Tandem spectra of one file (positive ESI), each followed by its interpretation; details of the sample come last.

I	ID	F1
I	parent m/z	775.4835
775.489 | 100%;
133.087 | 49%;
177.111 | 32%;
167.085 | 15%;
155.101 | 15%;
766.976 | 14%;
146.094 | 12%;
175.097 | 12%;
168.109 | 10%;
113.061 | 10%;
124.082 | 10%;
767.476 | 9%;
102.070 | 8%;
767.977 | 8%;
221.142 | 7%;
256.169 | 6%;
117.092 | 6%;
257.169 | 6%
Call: Low-mass fragments fit 133.087 C6H13O3+, 117.092 C6H13O2+, 113.061 C6H9O2+. Commonly read as 133.087 (polyethylene glycol unit), though other structures fit. RT = 303 s

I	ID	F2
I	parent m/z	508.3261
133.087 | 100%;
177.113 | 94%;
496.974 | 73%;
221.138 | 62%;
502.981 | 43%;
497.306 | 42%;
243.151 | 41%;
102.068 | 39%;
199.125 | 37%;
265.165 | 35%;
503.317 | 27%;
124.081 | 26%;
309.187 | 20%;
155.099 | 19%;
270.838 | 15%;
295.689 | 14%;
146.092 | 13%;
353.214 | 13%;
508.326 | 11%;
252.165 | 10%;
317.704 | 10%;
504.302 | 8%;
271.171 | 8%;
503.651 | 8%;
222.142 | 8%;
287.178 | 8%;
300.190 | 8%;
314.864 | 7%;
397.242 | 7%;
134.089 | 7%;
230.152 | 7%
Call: Low-mass fragments fit 146.092 C5H12N3O2+, 133.087 C6H13O3+. Commonly read as 133.087 (polyethylene glycol unit), though other structures fit. RT = 299 s

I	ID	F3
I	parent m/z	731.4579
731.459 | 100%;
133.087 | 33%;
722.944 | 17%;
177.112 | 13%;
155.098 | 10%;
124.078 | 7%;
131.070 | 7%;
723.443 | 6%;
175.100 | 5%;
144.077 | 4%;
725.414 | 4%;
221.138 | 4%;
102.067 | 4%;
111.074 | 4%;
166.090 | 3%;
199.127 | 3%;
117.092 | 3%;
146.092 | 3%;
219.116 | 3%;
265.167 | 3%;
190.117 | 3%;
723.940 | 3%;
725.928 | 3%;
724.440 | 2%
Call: Low-mass fragments fit 146.092 C5H12N3O2+, 133.087 C6H13O3+, 117.092 C6H13O2+. Commonly read as 133.087 (polyethylene glycol unit), though other structures fit. RT = 298 s

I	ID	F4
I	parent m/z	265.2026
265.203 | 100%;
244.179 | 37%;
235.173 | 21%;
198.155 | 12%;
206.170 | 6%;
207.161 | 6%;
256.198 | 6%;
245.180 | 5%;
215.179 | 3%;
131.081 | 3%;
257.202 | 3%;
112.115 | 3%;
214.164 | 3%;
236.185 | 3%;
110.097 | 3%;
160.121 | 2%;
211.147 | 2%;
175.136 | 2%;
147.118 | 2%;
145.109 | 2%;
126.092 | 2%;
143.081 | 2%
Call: Low-mass fragments fit 110.097 C7H12N+. RT = 234 s

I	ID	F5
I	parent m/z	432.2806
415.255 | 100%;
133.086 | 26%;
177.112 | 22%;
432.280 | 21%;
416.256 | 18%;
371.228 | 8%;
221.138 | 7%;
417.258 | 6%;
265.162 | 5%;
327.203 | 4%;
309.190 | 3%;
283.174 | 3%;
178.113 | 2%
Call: Likely Nonaethylene glycol, OCCOCCOCCOCCOCCOCCOCCOCCOCCO (C18H38O10, [M+NH4]+). Likely class: Organooxygen compounds. RT = 215 s.
Candidates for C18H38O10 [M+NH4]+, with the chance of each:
0.86 Nonaethylene glycol, OCCOCCOCCOCCOCCOCCOCCOCCOCCO
0.14 something else
Peaks:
432.280 precursor
415.255 C18H39O10+ (NH3 lost)
371.228 C16H35O9+ (piece *OCCOCCOCCOCCOCCOCCOCCOCCO)
327.203 C14H31O8+ (piece *OCCOCCOCCOCCOCCOCCOCCO)
221.138 C10H21O5+ (piece *CCOCCOCCOCCOCCO)
177.112 C8H17O4+ (piece *CCOCCOCCOCCO)
133.086 C6H13O3+ (piece *CCOCCOCCO)

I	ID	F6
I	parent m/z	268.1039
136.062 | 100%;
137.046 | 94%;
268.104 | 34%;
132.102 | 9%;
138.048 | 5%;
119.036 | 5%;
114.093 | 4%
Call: Likely Adenosine, Nc1ncnc2c1ncn2C1OC(CO)C(O)C1O (C10H13N5O4, [M+H]+). Likely class: Purine nucleosides. RT = 33 s.
Candidates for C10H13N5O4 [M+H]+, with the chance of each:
0.81 Adenosine, Nc1ncnc2c1ncn2C1OC(CO)C(O)C1O
0.19 something else
Peaks:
268.104 precursor
137.046 C5H5N4O+ (C5H9NO3 lost)
136.062 C5H6N5+ protonated adenine
119.036 C5H3N4+ (C5H11NO4 lost)

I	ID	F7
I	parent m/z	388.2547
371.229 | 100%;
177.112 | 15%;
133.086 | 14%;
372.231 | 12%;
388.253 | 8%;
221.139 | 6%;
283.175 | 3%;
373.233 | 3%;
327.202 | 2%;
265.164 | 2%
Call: Likely Octaethylene glycol, OCCOCCOCCOCCOCCOCCOCCOCCO (C16H34O9, [M+NH4]+). Likely class: Organooxygen compounds. RT = 208 s.
Candidates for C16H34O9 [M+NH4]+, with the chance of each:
0.89 Octaethylene glycol, OCCOCCOCCOCCOCCOCCOCCOCCO
0.11 something else
Peaks:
388.253 precursor
371.229 C16H35O9+ (NH3 lost)
177.112 C8H17O4+ (piece *CCOCCOCCOCCO)
133.086 C6H13O3+ (piece *CCOCCOCCO)

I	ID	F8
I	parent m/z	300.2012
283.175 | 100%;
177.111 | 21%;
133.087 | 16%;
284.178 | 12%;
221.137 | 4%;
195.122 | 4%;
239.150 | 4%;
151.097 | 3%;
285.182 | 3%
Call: Tentatively Hexaethylene glycol, OCCOCCOCCOCCOCCOCCO (C12H26O7, [M+NH4]+). Likely class: Organooxygen compounds. RT = 193 s.
Candidates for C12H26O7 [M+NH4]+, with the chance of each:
0.63 Hexaethylene glycol, OCCOCCOCCOCCOCCOCCO
0.37 something else
Peaks:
283.175 C12H27O7+ (NH3 lost)
195.122 C8H19O5+ (C4H11NO2 lost)
133.087 C6H13O3+ (C6H17NO4 lost)

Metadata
Organism or sample type: Homo sapiens
MS platform: maXis
Sample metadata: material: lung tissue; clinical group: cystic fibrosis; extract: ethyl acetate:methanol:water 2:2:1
Title: Cystic Fibrosis Human lung tissue
